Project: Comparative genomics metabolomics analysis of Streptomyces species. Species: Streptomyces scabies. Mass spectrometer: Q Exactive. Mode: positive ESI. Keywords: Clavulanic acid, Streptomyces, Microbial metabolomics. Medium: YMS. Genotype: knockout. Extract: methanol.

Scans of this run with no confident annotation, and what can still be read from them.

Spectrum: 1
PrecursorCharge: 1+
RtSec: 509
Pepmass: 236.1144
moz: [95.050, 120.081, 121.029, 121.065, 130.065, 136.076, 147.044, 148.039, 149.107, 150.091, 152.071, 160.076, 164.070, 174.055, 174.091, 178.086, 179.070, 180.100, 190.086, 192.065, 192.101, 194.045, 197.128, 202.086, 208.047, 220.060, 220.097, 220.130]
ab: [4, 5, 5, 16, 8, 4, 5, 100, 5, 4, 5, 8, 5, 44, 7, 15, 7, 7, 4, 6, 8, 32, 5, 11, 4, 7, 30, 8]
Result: Fragments with one fitting formula: 160.076 C10H10NO+, 130.065 C9H8N+.

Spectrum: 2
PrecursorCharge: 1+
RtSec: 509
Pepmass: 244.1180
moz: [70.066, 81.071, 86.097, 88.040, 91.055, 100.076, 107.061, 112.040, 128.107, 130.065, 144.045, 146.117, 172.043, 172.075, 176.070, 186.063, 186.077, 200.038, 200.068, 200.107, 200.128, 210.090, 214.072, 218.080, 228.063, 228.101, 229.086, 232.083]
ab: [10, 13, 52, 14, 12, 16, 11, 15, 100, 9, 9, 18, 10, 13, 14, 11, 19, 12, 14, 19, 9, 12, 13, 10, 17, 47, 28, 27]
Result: C11H18NO5+; most likely C11H17NO5 as [M+H]+. No structure assigned. Estimated probability 0.81.
Peaks:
- 228.101 C11H16O5+•
- 200.128 C10H18NO3+
- 200.068 C9H12O5+•
- 186.077 C8H12NO4+
- 176.070 C10H10NO2+
- 172.075 C11H10NO+
- 146.117 C7H16NO2+
- 144.045 C9H6NO+
- 130.065 C9H8N+
- 128.107 C7H14NO+
- 112.040 C5H6NO2+
- 100.076 C5H10NO+
- 91.055 C7H7+
- 88.040 C3H6NO2+
- 86.097 C5H12N+
- 81.071 C6H9+
- 70.066 C4H8N+
Possible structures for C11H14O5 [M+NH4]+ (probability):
- Genipin, COC(=O)C1=COC(O)C2C(CO)=CCC12 0.15
- none of these 0.85

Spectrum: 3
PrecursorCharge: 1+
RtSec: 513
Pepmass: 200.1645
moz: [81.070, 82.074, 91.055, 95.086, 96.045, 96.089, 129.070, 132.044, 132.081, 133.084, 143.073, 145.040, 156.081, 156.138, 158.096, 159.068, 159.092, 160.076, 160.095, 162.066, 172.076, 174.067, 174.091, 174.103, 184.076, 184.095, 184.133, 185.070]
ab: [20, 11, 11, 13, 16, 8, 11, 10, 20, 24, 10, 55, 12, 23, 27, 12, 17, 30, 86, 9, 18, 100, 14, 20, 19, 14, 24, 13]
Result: Tentative composition C11H22NO2+. Some main peaks are unassigned, so the spectrum may be mixed.

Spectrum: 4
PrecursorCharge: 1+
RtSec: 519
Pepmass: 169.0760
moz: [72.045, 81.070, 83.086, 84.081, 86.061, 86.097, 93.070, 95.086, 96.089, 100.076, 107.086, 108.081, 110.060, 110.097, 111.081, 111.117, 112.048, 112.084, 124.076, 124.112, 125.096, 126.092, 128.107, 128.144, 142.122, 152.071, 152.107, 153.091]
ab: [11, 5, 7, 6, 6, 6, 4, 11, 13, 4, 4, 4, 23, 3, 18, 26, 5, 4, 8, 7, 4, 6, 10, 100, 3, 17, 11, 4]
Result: Fragments with one fitting formula: 86.097 C5H12N+.

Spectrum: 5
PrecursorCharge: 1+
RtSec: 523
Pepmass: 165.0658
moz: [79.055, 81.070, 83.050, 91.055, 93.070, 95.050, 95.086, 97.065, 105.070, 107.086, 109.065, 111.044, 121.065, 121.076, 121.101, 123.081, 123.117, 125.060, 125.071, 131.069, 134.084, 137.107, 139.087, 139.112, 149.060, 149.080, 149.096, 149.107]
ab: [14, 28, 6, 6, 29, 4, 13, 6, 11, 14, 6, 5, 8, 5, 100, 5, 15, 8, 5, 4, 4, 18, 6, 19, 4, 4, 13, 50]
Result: Tentative composition C8H9N2O2+. Some main peaks are unassigned, so the spectrum may be mixed.

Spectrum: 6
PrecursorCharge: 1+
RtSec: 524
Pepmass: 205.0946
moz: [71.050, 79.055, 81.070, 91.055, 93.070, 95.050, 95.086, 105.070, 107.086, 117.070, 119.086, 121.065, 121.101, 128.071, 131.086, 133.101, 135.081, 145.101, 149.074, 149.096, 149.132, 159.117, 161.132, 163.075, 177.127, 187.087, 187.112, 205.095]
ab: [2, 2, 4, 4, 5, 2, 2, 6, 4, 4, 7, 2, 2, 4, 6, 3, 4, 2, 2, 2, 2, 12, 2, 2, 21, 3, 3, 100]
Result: Fragments with one fitting formula: 135.081 C9H11O+, 128.071 C6H10NO2+, 121.065 C8H9O+, 107.086 C8H11+, 105.070 C8H9+, 95.086 C7H11+, 95.050 C6H7O+, 93.070 C7H9+, 91.055 C7H7+, 81.070 C6H9+, 79.055 C6H7+. Possible markers: 91.055 (benzyl or tropylium).

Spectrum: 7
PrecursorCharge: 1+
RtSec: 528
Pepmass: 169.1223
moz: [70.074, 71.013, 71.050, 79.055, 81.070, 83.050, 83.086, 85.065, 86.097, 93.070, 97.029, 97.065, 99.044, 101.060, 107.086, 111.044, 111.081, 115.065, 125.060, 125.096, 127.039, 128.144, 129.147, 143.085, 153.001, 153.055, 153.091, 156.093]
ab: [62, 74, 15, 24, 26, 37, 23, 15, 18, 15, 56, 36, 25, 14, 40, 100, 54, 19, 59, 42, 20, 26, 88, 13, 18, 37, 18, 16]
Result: Precursor loses C5H8 to 101.060. Fragments with one fitting formula: 125.096 C8H13O+, 125.060 C7H9O2+, 111.081 C7H11O+, 111.044 C6H7O2+, 107.086 C8H11+, 101.060 C5H9O2+, 99.044 C5H7O2+, 97.065 C6H9O+, 97.029 C5H5O2+, 93.070 C7H9+, 85.065 C5H9O+, 83.086 C6H11+, 83.050 C5H7O+, 81.070 C6H9+, 79.055 C6H7+.

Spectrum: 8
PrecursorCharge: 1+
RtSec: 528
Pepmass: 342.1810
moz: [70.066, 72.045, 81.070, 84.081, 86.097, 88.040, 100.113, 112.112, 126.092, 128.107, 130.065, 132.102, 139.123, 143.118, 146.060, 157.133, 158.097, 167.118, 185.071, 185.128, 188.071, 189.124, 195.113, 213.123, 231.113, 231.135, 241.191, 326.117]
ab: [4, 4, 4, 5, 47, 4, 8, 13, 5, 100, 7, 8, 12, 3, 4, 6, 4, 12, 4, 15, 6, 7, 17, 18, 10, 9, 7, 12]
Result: Candidate ion formulas, none certain: C19H24N3O3+ (87% of fragment height). Top candidate: [M+H]+ of C19H23N3O3. Assuming C19H24N3O3+: peaks explained: 231.113 C13H15N2O2+, 213.123 C10H17N2O3+, 195.113 C10H15N2O2+, 189.124 C8H17N2O3+, 188.071 C11H10NO2+, 185.128 C9H17N2O2+, 167.118 C9H15N2O+, 158.097 C11H12N+, 157.133 C8H17N2O+, 146.060 C9H8NO+, 139.123 C8H15N2+, 132.102 C6H14NO2+, 130.065 C9H8N+, 128.107 C7H14NO+, 126.092 C7H12NO+, 112.112 C7H14N+, 100.113 C6H14N+, 88.040 C3H6NO2+, 86.097 C5H12N+, 84.081 C5H10N+, 72.045 C3H6NO+, 70.066 C4H8N+.

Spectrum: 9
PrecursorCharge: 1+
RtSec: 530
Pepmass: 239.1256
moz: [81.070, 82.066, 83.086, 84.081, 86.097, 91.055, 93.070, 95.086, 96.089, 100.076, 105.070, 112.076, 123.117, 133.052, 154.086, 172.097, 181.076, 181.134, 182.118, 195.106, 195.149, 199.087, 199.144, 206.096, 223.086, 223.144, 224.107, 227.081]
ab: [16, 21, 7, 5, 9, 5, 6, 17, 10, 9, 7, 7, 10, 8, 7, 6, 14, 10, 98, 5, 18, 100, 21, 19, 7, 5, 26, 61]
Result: Tentative composition C11H20NaO4+. This spectrum alone may not be enough to confirm it. Some main peaks are unassigned, so the spectrum may be mixed.

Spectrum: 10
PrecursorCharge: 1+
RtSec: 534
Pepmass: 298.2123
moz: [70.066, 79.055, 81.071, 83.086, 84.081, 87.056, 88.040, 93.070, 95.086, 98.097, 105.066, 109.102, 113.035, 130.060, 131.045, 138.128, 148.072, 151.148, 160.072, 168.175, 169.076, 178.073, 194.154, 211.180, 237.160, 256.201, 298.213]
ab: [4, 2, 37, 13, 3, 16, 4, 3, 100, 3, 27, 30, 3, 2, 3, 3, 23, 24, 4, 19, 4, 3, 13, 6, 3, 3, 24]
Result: Tentative composition C15H28N3O3+. Estimated probability 0.60.
Peaks:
- 298.213 precursor
- 211.180 C12H23N2O+
- 194.154 C12H20NO+
- 168.175 C11H22N+
- 151.148 C11H19+
- 148.072 C4H10N3O3+
- 109.102 C8H13+
- 105.066 C3H9N2O2+
- 95.086 C7H11+
- 88.040 C3H6NO2+
- 87.056 C3H7N2O+
- 83.086 C6H11+
- 81.071 C6H9+

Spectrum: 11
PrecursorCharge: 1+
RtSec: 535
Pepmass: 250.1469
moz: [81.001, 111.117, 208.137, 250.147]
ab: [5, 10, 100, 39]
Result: Candidate ion formulas, none certain: C11H24NO3S+ (94% of fragment height). Top candidate: [M+H]+ of C11H23NO3S. Assuming C11H24NO3S+: main product ions: 208.137 C9H22NO2S+, 111.117 C8H15+, 81.001 CH5O2S+. Precursor loses C2H2O to 208.137.

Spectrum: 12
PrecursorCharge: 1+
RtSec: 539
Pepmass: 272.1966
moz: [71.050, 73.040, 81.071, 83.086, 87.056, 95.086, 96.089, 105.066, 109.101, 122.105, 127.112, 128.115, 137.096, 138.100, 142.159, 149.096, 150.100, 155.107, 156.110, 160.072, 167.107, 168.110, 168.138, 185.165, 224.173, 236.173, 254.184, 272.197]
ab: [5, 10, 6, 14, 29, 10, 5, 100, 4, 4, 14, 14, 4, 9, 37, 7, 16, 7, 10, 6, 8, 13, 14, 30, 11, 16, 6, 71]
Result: Candidate ion formulas, none certain: C13H26N3O3+ (65% of fragment height). Top candidate: [M+H]+ of C13H25N3O3. Assuming C13H26N3O3+: fragment formulas: 185.165 C10H21N2O+, 168.138 C10H18NO+, 167.107 C10H15O2+, 160.072 C5H10N3O3+, 155.107 C9H15O2+, 149.096 C10H13O+, 142.159 C9H20N+, 137.096 C9H13O+, 127.112 C8H15O+, 109.101 C8H13+, 105.066 C3H9N2O2+, 95.086 C7H11+, 87.056 C3H7N2O+, 83.086 C6H11+, 81.071 C6H9+, 73.040 C2H5N2O+, 71.050 C4H7O+.

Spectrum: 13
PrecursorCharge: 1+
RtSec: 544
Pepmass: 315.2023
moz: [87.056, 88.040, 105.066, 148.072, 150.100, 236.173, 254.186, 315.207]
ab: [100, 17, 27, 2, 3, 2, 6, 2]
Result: Candidate ion formulas, none certain: C14H27N4O4+ (82% of fragment height). Top candidate: [M+H]+ of C14H26N4O4. Assuming C14H27N4O4+: fragment formulas: 254.186 C13H24N3O2+, 105.066 C3H9N2O2+, 88.040 C3H6NO2+, 87.056 C3H7N2O+.

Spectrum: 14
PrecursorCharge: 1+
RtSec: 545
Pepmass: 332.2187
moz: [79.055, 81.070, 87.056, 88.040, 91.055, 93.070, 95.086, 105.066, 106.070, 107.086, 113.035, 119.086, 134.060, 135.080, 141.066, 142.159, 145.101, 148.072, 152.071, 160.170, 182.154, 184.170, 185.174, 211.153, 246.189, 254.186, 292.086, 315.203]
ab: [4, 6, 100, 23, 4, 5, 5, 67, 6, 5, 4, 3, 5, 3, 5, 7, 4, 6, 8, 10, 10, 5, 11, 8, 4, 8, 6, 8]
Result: Fragments with one fitting formula: 160.170 C9H22NO+, 152.071 C8H10NO2+, 142.159 C9H20N+, 141.066 C6H9N2O2+, 105.066 C3H9N2O2+, 95.086 C7H11+, 88.040 C3H6NO2+, 87.056 C3H7N2O+, 81.070 C6H9+.

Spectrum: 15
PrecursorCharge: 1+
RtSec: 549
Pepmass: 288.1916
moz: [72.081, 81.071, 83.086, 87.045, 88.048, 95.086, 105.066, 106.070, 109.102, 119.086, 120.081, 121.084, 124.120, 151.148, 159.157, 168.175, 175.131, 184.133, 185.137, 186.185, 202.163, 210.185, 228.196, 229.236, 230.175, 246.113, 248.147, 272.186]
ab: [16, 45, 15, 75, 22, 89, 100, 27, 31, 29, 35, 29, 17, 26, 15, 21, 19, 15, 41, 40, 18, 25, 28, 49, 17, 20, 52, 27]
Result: Candidate ion formulas, none certain: C13H26N3O4+ (67% of fragment height). Fragments with one fitting formula: 168.175 C11H22N+, 151.148 C11H19+, 109.102 C8H13+, 105.066 C3H9N2O2+, 95.086 C7H11+, 87.045 C4H7O2+, 83.086 C6H11+, 81.071 C6H9+.

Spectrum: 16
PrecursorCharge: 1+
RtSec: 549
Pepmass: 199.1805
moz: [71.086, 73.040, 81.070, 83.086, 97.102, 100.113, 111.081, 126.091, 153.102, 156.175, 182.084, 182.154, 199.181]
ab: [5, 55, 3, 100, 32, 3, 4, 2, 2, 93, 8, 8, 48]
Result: C11H23N2O+; most likely C11H22N2O as [M+H]+. No structure assigned. Estimated probability 0.73.
Peaks:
- 199.181 precursor
- 182.154 C11H20NO+
- 156.175 C10H22N+
- 97.102 C7H13+
- 83.086 C6H11+
- 73.040 C2H5N2O+
- 71.086 C5H11+

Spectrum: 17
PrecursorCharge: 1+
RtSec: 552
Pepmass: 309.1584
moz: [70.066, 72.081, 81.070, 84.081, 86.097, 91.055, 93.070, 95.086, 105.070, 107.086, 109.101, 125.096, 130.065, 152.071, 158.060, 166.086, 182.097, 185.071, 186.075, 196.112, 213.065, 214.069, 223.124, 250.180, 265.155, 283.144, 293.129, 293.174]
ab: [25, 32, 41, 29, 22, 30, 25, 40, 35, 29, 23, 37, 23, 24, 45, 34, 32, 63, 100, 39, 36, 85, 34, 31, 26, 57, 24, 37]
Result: Fragments with one fitting formula: 152.071 C8H10NO2+, 130.065 C9H8N+, 125.096 C8H13O+, 109.101 C8H13+, 107.086 C8H11+, 105.070 C8H9+, 95.086 C7H11+, 93.070 C7H9+, 91.055 C7H7+, 86.097 C5H12N+, 84.081 C5H10N+, 81.070 C6H9+. Possible markers: 130.065 (indole methylene), 91.055 (benzyl or tropylium), 86.097 (leucine or isoleucine immonium).

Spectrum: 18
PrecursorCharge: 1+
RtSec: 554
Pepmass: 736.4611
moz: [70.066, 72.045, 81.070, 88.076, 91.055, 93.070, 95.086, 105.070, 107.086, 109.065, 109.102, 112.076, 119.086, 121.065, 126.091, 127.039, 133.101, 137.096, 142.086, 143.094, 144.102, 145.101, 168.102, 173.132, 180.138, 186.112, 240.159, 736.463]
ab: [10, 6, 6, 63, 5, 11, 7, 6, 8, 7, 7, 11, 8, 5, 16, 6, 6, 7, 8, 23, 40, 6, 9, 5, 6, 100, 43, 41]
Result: Candidate ion formulas, none certain: C33H71NO14P+ (96% of fragment height). Fragments with one fitting formula: 173.132 C13H17+, 145.101 C11H13+, 144.102 C7H14NO2+, 142.086 C7H12NO2+, 137.096 C9H13O+, 133.101 C10H13+, 127.039 C6H7O3+, 126.091 C7H12NO+, 121.065 C8H9O+, 119.086 C9H11+, 112.076 C6H10NO+, 109.102 C8H13+, 109.065 C7H9O+, 107.086 C8H11+, 105.070 C8H9+, 95.086 C7H11+, 93.070 C7H9+, 91.055 C7H7+, 88.076 C4H10NO+, 81.070 C6H9+.

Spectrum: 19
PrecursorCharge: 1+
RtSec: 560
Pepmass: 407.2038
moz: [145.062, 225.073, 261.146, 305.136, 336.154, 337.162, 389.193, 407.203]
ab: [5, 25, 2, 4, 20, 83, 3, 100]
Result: Tentative composition C20H32NaO7+. Estimated probability 0.83.
Peaks:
- 407.203 precursor
- 337.162 C16H26NaO6+
- 336.154 C16H25NaO6+•
- 305.136 C15H22NaO5+
- 225.073 C9H14NaO5+
- 145.062 C8H10NaO+
